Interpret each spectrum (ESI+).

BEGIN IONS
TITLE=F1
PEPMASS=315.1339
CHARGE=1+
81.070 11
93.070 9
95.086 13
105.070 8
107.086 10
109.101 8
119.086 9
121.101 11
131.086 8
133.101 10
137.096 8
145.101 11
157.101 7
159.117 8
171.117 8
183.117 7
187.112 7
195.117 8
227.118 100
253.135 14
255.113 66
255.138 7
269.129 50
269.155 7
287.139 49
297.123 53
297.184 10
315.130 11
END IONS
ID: Losses from the precursor: H2O to 297.123, CO to 287.139, CH2O2 to 269.129, C2H4O2 to 255.113. Best ion formula, uncertain: C17H19N2O4+. This spectrum alone may not be enough to confirm it. (p = 0.76). It comes off at 451 s.

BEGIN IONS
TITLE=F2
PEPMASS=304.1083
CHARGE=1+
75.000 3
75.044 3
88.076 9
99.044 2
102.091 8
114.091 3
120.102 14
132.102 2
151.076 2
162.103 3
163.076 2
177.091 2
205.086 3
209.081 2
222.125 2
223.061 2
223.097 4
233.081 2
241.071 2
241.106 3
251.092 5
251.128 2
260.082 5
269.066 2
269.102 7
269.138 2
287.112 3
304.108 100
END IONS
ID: By mass alone: 162.103 C9H12N3+, 114.091 C6H12NO+, 102.091 C5H12NO+, 88.076 C4H10NO+, 75.044 C3H7O2+. No confident formula. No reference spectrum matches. It comes off at 154 s.

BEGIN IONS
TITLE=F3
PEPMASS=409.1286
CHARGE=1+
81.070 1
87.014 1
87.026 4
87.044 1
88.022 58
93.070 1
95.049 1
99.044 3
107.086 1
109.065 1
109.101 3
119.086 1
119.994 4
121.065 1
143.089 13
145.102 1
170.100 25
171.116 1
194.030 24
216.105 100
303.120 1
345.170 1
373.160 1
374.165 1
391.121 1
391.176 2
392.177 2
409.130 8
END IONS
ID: No confident formula. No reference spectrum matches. It comes off at 384 s.

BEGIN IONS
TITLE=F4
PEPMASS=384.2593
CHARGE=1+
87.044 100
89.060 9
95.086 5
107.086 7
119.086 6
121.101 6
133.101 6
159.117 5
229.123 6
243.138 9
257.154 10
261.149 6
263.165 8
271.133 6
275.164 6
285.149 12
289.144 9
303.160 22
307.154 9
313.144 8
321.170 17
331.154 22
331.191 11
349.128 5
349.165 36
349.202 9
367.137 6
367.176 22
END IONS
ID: By mass alone: 121.101 C9H13+, 119.086 C9H11+, 107.086 C8H11+, 89.060 C4H9O2+, 87.044 C4H7O2+. No confident formula. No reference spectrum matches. It comes off at 402 s.

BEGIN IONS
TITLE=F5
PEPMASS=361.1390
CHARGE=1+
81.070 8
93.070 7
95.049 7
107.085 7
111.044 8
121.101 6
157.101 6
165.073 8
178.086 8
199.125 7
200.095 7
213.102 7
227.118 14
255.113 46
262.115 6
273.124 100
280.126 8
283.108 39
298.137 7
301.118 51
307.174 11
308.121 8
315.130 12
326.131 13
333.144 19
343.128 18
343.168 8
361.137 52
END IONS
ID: Losses from the precursor: H2O to 343.128, CO to 333.144, C2H4O2 to 301.118. By mass alone: 111.044 C6H7O2+, 107.085 C8H11+, 95.049 C6H7O+, 93.070 C7H9+, 81.070 C6H9+. Candidate ion formulas, none certain: C18H21N2O6+, score 0.73. If right, neutral C18H20N2O6, [M+H]+. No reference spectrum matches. It comes off at 269 s.

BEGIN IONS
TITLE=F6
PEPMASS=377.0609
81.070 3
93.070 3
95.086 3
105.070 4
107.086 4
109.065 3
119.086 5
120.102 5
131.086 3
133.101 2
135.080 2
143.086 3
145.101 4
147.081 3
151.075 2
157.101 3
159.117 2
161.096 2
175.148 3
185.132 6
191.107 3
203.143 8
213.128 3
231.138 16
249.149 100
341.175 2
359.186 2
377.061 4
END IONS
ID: By mass alone: 120.102 C5H14NO2+, 119.086 C9H11+. No confident formula. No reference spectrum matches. It comes off at 403 s.

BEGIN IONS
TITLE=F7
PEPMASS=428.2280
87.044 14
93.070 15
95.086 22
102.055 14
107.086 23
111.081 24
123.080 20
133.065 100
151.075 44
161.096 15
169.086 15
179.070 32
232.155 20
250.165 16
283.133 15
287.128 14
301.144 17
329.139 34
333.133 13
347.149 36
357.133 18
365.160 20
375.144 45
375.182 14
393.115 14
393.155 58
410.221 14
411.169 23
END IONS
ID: Best ion formula, uncertain: C21H34NO8+. (p = 0.60). It comes off at 304 s.

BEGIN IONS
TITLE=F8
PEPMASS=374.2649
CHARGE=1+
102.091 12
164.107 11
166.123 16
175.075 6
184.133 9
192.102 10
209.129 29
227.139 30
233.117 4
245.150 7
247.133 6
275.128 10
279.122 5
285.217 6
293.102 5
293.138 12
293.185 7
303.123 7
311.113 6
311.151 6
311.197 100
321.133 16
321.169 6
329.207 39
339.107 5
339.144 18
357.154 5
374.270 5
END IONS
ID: Losses from the precursor: C2H7N to 329.207. Candidate ion formulas, none certain: C18H36N3O5+, score 0.76. If right, neutral C18H35N3O5, [M+H]+. Assuming C18H36N3O5+: main product ions: 329.207 C16H29N2O5+, 311.197 C16H27N2O4+, 227.139 C11H19N2O3+. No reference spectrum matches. It comes off at 293 s.

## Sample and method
Source given for the study: environmental samples
MS platform: Q Exactive
Study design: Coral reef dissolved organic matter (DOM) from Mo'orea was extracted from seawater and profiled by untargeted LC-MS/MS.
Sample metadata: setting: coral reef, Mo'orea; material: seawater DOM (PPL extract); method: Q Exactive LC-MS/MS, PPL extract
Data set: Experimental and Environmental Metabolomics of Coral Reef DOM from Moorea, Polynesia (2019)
